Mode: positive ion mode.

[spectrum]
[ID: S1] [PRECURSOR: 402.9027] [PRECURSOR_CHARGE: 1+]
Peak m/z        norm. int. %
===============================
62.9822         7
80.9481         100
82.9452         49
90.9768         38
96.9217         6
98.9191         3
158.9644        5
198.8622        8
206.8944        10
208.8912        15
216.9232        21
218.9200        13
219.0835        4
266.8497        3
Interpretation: Reads as inorganic or metal-containing ion. RT 15 s.

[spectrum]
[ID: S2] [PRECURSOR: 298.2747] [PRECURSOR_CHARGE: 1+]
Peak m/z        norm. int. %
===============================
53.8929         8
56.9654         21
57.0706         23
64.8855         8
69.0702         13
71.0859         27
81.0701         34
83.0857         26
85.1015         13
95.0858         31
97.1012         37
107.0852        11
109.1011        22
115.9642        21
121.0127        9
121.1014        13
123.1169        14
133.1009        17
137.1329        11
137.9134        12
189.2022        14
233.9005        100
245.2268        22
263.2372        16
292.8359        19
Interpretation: Mass differences fit H2O + NH3 to 263.2372. Fragments: 97.1012 C7H13+, 81.0701 C6H9+. Composition C18H36NO2+; not identified further. RT 332 s.

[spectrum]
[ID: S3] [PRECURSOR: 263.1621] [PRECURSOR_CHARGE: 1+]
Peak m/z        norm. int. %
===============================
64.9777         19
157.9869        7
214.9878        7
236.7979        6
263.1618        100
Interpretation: Composition C14H24NaO3+; not identified further. Another ion of the same compound would help confirm this. RT 265 s.

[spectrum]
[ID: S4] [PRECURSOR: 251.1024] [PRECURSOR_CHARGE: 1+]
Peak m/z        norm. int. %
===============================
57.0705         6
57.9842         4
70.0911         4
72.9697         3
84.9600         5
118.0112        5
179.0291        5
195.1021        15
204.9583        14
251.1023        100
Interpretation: Fragments: 195.1021 C11H15O3+, 57.0705 C4H9+. Best ion formula, uncertain: C12H15N2O4+. RT 288 s.

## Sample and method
Acquired on: Q Exactive
Run type: blank
Project: Pilot Data - Human Rheumatoid arthritis
Keywords: blood serum, blood plasma, fecal, human, metabolomics
